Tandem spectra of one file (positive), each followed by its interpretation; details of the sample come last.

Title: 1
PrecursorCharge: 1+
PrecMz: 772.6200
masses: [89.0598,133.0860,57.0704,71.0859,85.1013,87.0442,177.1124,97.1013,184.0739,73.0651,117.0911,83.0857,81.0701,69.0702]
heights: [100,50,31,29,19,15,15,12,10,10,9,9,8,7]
ion: ["C4H9O2+",null,"C4H9+","C5H11+","C6H13+","C4H7O2+","C8H17O4+","C7H13+","C9H12O4+•","C4H9O+","C6H13O2+","C6H11+","C6H9+","C5H9+"]
ID: Tentatively CCCCCCCCCCCCCCCCCCOCCOCCOCCOCCOCCOCCOCCOCCOCCOCCOCCO or a related isomer (C40H82O12, [M+NH4]+). Class: Organooxygen compounds. Confidence 0.57. Eluted at 6.2 min.
Ranked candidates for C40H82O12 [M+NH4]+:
  CCCCCCCCCCCCCCCCCCOCCOCCOCCOCCOCCOCCOCCOCCOCCOCCOCCO 57%
  something else 43%

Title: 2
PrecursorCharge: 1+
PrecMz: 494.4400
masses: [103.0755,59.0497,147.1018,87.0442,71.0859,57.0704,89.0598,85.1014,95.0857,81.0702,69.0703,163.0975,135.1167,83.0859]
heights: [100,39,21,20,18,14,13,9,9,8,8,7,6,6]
ion: ["C5H11O2+","C3H7O+","C7H15O3+","C4H7O2+","C5H11+","C4H9+",null,"C6H13+","C7H11+","C6H9+","C5H9+","C7H15O4+","C10H15+","C6H11+"]
ID: Ion C27H60NO6+, likely [M+NH4]+ of C27H56O6; structure open. Confidence 0.77. Eluted at 6.2 min.
Ranked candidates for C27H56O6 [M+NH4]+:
  CCCCCCCCCCCCCCCCOCCOCCOCCOCCOCCOC 35%
  CCCCCCCCCCCCCCCCOCC(COCCOCCOCCOC)OC (in silico) 3%
  something else 62%

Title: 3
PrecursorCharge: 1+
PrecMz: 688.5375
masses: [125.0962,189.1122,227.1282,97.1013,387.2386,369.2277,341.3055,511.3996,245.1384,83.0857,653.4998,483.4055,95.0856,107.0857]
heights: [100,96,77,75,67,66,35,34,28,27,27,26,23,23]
ion: [null,"C9H17O4+","C12H19O4+","C7H13+","C20H35O7+","C20H33O6+","C21H41O3+","C30H55O6+ (C8H19NO3 lost)","C12H21O5+","C6H11+","C38H69O8+ (H2O + NH3 lost)","C29H55O5+","C7H11+","C8H11+"]
ID: Tentative composition C38H74NO9+. Eluted at 6.2 min.

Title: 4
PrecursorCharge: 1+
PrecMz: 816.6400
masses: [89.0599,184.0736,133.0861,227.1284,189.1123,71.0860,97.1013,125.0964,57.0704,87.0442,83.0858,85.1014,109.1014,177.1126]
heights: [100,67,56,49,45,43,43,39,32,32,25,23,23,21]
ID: Fragments with one fitting formula: 109.1014 C8H13+, 97.1013 C7H13+, 89.0599 C4H9O2+, 87.0442 C4H7O2+, 85.1014 C6H13+, 83.0858 C6H11+, 71.0860 C5H11+, 57.0704 C4H9+. Possible markers: 89.0599 (polyethylene glycol unit). No formula scored well. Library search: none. Eluted at 6.2 min.

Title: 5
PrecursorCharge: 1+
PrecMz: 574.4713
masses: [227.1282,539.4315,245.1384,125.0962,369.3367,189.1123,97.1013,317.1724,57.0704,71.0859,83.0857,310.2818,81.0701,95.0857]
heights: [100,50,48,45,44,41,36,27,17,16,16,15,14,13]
ion: ["C12H19O4+","C32H59O6+ (H2O + NH3 lost)","C12H21O5+",null,"C23H45O3+","C9H17O4+","C7H13+",null,"C4H9+","C5H11+","C6H11+",null,"C6H9+","C7H11+"]
ID: Tentative composition C32H64NO7+. Eluted at 6.2 min.

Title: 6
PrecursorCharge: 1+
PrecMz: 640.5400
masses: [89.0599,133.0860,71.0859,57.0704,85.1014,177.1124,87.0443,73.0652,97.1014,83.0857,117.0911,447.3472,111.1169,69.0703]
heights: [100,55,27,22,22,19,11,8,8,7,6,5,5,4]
ion: [null,null,"C5H11+","C4H9+","C6H13+",null,"C4H7O2+","C4H9O+","C7H13+","C6H11+","C6H13O2+",null,"C8H15+","C5H9+"]
ID: Tentatively CCCCCCCCCCCCCCCCCCOCCOCCOCCOCCOCCOCCOCCOCCO or a related isomer (C34H70O9, [M+NH4]+). Class: Organooxygen compounds. Confidence 0.61. Eluted at 6.2 min.
Ranked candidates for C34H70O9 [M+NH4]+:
  CCCCCCCCCCCCCCCCCCOCCOCCOCCOCCOCCOCCOCCOCCO 61%
  something else 39%

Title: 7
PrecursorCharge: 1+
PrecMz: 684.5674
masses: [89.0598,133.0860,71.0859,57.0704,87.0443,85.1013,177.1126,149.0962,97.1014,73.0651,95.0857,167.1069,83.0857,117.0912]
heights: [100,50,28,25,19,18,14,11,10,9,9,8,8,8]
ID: Fragments with one fitting formula: 97.1014 C7H13+, 95.0857 C7H11+, 89.0598 C4H9O2+, 87.0443 C4H7O2+, 85.1013 C6H13+, 83.0857 C6H11+, 73.0651 C4H9O+, 71.0859 C5H11+, 57.0704 C4H9+. Possible markers: 89.0598 (polyethylene glycol unit). No formula scored well. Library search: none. Eluted at 6.2 min.

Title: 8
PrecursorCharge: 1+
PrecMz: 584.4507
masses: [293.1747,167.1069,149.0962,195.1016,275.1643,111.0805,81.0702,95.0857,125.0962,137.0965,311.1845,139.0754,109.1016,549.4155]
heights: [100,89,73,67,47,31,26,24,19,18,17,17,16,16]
ion: ["C17H25O4+","C10H15O2+","C10H13O+","C11H15O3+","C17H23O3+","C7H11O+","C6H9+","C7H11+",null,"C9H13O+","C17H27O5+","C8H11O2+","C8H13+","C33H57O6+ (H2O + NH3 lost)"]
ID: Tentative composition C33H62NO7+. Confidence 0.58. Eluted at 6.2 min.

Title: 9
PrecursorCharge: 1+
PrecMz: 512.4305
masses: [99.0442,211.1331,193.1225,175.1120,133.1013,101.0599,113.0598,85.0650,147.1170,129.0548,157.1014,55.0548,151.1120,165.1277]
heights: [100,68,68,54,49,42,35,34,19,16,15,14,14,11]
ion: ["C5H7O2+","C12H19O3+","C12H17O2+","C12H15O+",null,"C5H9O2+","C6H9O2+","C5H9O+","C11H15+","C6H9O3+","C12H13+","C4H7+","C10H15O+","C11H17O+"]
ID: Ion C30H58NO5+, likely [M+NH4]+ of C30H54O5; structure open. Confidence 0.78. Eluted at 6.3 min.

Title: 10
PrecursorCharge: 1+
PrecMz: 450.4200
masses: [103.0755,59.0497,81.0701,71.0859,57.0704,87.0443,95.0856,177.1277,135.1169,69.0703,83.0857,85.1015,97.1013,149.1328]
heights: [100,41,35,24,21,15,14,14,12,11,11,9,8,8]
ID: Fragments with one fitting formula: 149.1328 C11H17+, 135.1169 C10H15+, 97.1013 C7H13+, 95.0856 C7H11+, 87.0443 C4H7O2+, 85.1015 C6H13+, 83.0857 C6H11+, 81.0701 C6H9+, 71.0859 C5H11+, 69.0703 C5H9+, 59.0497 C3H7O+, 57.0704 C4H9+. No formula scored well. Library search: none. Eluted at 6.3 min.

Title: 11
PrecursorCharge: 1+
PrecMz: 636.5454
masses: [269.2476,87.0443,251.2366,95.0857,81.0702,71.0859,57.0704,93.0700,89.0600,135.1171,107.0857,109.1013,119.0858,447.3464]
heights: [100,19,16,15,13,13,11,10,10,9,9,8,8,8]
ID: Fragments with one fitting formula: 135.1171 C10H15+, 119.0858 C9H11+, 109.1013 C8H13+, 107.0857 C8H11+, 95.0857 C7H11+, 93.0700 C7H9+, 89.0600 C4H9O2+, 87.0443 C4H7O2+, 81.0702 C6H9+, 71.0859 C5H11+, 57.0704 C4H9+. No formula scored well. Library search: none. Eluted at 6.3 min.

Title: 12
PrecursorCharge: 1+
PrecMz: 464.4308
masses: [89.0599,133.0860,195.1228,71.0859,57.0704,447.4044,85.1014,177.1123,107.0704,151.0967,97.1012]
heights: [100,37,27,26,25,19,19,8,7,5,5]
ion: [null,null,"C8H19O5+","C5H11+","C4H9+","C26H55O5+ (NH3 lost)","C6H13+",null,"C4H11O3+","C6H15O4+","C7H13+"]
ID: Tentatively 2-[2-[2-(2-octadecoxyethoxy)ethoxy]ethoxy]ethanol, CCCCCCCCCCCCCCCCCCOCCOCCOCCOCCO or a related isomer (C26H54O5, [M+NH4]+). Class: Organooxygen compounds. Confidence 0.67. Eluted at 6.3 min.
Ranked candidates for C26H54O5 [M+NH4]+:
  2-[2-[2-(2-octadecoxyethoxy)ethoxy]ethoxy]ethanol, CCCCCCCCCCCCCCCCCCOCCOCCOCCOCCO 67%
  something else 33%

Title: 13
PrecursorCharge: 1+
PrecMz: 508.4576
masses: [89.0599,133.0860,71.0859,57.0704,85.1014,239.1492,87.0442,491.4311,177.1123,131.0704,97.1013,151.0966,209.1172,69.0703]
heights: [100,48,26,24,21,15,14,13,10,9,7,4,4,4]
ion: [null,null,"C5H11+","C4H9+","C6H13+","C10H23O6+","C4H7O2+","C28H59O6+ (NH3 lost)",null,"C6H11O3+","C7H13+","C6H15O4+",null,"C5H9+"]
ID: Tentative composition C28H62NO6+. Confidence 0.67. Eluted at 6.3 min.
Ranked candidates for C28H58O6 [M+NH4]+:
  2-[2-[2-[2-(2-octadecoxyethoxy)ethoxy]ethoxy]ethoxy]ethanol, CCCCCCCCCCCCCCCCCCOCCOCCOCCOCCOCCO 28%
  something else 72%

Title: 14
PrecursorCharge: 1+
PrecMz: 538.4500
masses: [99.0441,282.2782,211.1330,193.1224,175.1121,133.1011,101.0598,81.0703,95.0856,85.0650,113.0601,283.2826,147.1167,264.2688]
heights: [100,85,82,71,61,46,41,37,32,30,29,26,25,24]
ion: ["C5H7O2+","C18H36NO+","C12H19O3+","C12H17O2+","C12H15O+",null,"C5H9O2+","C6H9+","C7H11+","C5H9O+","C6H9O2+",null,"C11H15+","C18H34N+"]
ID: Tentative composition C32H60NO5+. This scan alone may not settle the call. Confidence 0.76. Eluted at 6.3 min.

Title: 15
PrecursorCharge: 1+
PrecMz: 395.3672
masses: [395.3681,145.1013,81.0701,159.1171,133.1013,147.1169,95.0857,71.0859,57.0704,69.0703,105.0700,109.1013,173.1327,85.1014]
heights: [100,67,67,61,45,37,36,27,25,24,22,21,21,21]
ion: ["C29H47+ precursor","C11H13+","C6H9+","C12H15+",null,"C11H15+","C7H11+","C5H11+","C4H9+","C5H9+","C8H9+","C8H13+","C13H17+","C6H13+"]
ID: Ion C29H47+, likely [M+H-2H2O]+ of C29H50O2; structure open. Confidence 0.86. Eluted at 6.3 min.

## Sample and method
Species: Homo sapiens
Acquired on: Q Exactive
Sample: clinical group: healthy; extract: ethanol-water (9:1); method: C18 positive ESI, Q Exactive; material: oral cavity
Study: Amerindians UrbanizationGradient
Accession: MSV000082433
